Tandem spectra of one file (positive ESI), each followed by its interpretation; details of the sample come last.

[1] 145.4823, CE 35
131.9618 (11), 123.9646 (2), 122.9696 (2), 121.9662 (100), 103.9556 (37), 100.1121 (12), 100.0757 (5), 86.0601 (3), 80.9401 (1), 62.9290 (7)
Not annotated. RT = 14.1 min

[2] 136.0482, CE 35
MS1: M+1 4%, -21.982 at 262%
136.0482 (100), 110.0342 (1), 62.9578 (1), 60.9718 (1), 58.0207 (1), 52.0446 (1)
The ion is C4H7N3NaO+. This ion alone may not settle the call. RT = 14.1 min

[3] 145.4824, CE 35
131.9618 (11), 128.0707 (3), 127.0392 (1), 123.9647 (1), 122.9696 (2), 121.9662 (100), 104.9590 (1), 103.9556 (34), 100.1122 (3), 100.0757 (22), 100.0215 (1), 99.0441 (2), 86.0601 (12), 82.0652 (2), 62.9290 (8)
No confident match or formula. RT = 14.1 min

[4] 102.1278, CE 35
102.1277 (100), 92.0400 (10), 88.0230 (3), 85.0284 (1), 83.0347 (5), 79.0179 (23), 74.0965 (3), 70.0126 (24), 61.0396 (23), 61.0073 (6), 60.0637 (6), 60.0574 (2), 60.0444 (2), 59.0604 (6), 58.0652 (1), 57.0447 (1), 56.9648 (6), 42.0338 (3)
Best ion formula, uncertain: C6H16N+. The spectrum may be mixed. RT = 14.1 min

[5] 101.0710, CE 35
101.0710 (31, precursor), 79.0178 (7), 70.0126 (10), 61.0396 (9), 61.0073 (3), 60.0637 (2), 60.0444 (12, C2H6NO+), 59.0604 (100, C2H7N2+), 56.9648 (2), 43.0179 (1), 42.0339 (1)
C4H9N2O+; most likely C4H8N2O as [M+H]+. No structure assigned. Likely class: Carboxylic acids and derivatives. Confidence 0.80. The spectrum may be mixed. RT = 14.1 min.
Chance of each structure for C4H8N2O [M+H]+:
- N-(1-aminoethylidene)acetamide, CC(=O)N=C(C)N: 20%
- N-(methyliminomethyl)acetamide, CN=CNC(C)=O: 5%
- none of these: 75%

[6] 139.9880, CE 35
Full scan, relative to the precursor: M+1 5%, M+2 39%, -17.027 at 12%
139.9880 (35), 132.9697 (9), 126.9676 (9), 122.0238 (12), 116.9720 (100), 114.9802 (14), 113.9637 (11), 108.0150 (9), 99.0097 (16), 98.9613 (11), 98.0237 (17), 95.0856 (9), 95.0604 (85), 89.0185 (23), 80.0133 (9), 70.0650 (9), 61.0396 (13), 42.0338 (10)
Small ions: 80.0133 C4H2NO+. RT = 14.1 min

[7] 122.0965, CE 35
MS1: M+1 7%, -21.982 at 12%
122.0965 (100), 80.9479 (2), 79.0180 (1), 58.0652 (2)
Best ion formula, uncertain: C8H12N+. RT = 14.1 min

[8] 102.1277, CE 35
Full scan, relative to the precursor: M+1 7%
102.1277 (100, precursor), 74.0965 (3, C4H12N+), 61.0397 (1), 60.0637 (1), 60.0574 (1), 59.0604 (1), 58.0651 (1, C3H8N+), 46.0651 (1, C2H8N+)
[M+H]+ of C6H15N, probably Triethylamine, CCN(CC)CC. Likely class: Organonitrogen compounds. Confidence 0.78. RT = 14.0 min.
Chance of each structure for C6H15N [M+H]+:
- Triethylamine, CCN(CC)CC: 78%
- none of these: 22%

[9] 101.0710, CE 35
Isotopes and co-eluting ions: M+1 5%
101.0709 (30, precursor), 74.0964 (3), 61.0396 (1), 60.0637 (2), 60.0444 (13, C2H6NO+), 59.0603 (100, C2H7N2+)
C4H9N2O+; most likely C4H8N2O as [M+H]+. No structure assigned. Likely class: Carboxylic acids and derivatives. Confidence 0.82. RT = 14.1 min.
Chance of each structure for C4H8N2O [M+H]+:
- N-(1-aminoethylidene)acetamide, CC(=O)N=C(C)N: 10%
- N-(methyliminomethyl)acetamide, CN=CNC(C)=O: 5%
- none of these: 85%

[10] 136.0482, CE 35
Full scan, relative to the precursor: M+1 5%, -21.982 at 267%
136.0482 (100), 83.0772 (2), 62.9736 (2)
The ion is C4H7N3NaO+. This ion alone may not settle the call. RT = 14.1 min

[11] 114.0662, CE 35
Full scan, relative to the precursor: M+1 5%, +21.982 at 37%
114.0662 (100, precursor), 86.0713 (6, C3H8N3+), 72.0808 (1), 44.0495 (12, C2H6N+)
C4H8N3O+; most likely C4H7N3O as [M+H]+. No structure assigned. Confidence 0.81. RT = 14.1 min.
Chance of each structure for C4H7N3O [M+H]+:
- Creatinine, CN1CC(=O)NC1=N: 30%
- none of these: 70%

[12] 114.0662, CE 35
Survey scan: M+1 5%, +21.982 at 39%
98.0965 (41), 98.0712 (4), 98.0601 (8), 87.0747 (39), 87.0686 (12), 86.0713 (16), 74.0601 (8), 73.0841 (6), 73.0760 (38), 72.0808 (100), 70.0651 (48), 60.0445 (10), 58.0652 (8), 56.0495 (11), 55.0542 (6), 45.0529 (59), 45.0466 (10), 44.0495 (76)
The ion is C4H8N3O+. Much of the strong signal is not assigned to this ion. RT = 14.1 min

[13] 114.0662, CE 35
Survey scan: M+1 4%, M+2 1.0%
114.0662 (100, precursor), 87.0441 (1), 86.0713 (6, C3H8N3+), 44.0495 (13, C2H6N+)
C4H8N3O+; most likely C4H7N3O as [M+H]+. No structure assigned. Confidence 0.80. RT = 14.1 min.
Chance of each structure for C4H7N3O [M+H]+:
- Creatinine, CN1CC(=O)NC1=N: 31%
- none of these: 69%

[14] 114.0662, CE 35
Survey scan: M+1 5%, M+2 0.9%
114.0662 (100, precursor), 87.0441 (1), 86.0713 (6, C3H8N3+), 44.0495 (12, C2H6N+)
C4H8N3O+; most likely C4H7N3O as [M+H]+. No structure assigned. Confidence 0.78. RT = 14.1 min.
Chance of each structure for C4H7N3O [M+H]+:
- Creatinine, CN1CC(=O)NC1=N: 35%
- none of these: 65%

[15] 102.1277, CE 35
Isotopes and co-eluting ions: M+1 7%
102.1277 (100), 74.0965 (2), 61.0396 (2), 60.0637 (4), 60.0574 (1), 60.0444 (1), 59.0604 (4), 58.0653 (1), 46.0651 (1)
The ion is C6H16N+. RT = 14.1 min

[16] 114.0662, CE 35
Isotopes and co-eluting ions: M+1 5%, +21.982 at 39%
114.0662 (100, precursor), 86.0713 (7, C3H8N3+), 72.0808 (1), 44.0495 (13, C2H6N+)
C4H8N3O+; most likely C4H7N3O as [M+H]+. No structure assigned. Confidence 0.82. RT = 14.0 min.
Chance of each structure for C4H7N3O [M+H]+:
- Creatinine, CN1CC(=O)NC1=N: 30%
- none of these: 70%

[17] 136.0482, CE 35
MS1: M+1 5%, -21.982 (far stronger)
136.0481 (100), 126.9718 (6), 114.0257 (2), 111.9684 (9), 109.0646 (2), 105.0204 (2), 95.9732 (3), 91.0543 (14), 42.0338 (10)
The ion is C4H7N3NaO+. This ion alone may not settle the call. RT = 14.1 min

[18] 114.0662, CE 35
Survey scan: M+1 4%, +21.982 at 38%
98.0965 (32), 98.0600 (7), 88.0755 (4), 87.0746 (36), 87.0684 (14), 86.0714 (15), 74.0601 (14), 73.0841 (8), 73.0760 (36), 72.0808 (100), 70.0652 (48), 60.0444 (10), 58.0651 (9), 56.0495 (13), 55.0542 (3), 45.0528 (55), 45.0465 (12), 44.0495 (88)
The ion is C4H8N3O+. Much of the strong signal is not assigned to this ion. RT = 14.1 min

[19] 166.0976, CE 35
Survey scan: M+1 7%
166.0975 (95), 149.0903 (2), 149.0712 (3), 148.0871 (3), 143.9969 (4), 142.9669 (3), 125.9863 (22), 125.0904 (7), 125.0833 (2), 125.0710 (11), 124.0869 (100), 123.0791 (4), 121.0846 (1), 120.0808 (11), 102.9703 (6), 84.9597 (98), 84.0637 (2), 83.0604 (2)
C8H12N3O+; most likely C8H11N3O as [M+H]+. No structure assigned. RT = 14.1 min

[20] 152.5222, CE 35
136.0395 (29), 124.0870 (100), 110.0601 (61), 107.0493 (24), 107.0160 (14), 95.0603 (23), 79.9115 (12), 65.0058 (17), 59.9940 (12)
No annotation. RT = 14.0 min

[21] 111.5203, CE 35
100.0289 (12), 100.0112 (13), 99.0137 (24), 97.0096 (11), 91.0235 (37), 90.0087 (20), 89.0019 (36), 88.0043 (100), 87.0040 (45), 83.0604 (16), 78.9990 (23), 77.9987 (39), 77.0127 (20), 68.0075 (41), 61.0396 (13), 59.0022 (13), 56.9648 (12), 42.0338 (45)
Unassigned. The spectrum may be mixed. RT = 14.1 min

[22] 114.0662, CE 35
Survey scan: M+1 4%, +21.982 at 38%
114.0662 (100, precursor), 86.0713 (6, C3H8N3+), 72.0808 (1), 44.0495 (12, C2H6N+)
C4H8N3O+; most likely C4H7N3O as [M+H]+. No structure assigned. Confidence 0.82. RT = 14.1 min.
Chance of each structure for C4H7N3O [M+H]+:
- Creatinine, CN1CC(=O)NC1=N: 30%
- none of these: 70%

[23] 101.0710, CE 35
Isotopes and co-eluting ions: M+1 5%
101.0709 (30, precursor), 61.0396 (1), 60.0637 (2), 60.0444 (12, C2H6NO+), 59.0604 (100, C2H7N2+)
C4H9N2O+; most likely C4H8N2O as [M+H]+. No structure assigned. Likely class: Carboxylic acids and derivatives. Confidence 0.82. RT = 14.1 min.
Chance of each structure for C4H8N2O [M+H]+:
- N-(1-aminoethylidene)acetamide, CC(=O)N=C(C)N: 20%
- N-(methyliminomethyl)acetamide, CN=CNC(C)=O: 5%
- none of these: 75%

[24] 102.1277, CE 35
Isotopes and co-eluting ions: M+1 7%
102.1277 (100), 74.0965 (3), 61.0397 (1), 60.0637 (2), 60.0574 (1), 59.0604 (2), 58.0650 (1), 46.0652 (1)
[M+H]+ of C6H15N, probably Triethylamine, CCN(CC)CC. RT = 14.1 min

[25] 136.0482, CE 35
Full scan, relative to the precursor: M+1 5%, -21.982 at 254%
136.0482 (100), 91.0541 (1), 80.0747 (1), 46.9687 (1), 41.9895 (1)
The ion is C4H7N3NaO+. This ion alone may not settle the call. RT = 14.0 min

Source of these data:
Instrument: Thermo Orbitrap Exploris 480
Run type: pooled QC
Sample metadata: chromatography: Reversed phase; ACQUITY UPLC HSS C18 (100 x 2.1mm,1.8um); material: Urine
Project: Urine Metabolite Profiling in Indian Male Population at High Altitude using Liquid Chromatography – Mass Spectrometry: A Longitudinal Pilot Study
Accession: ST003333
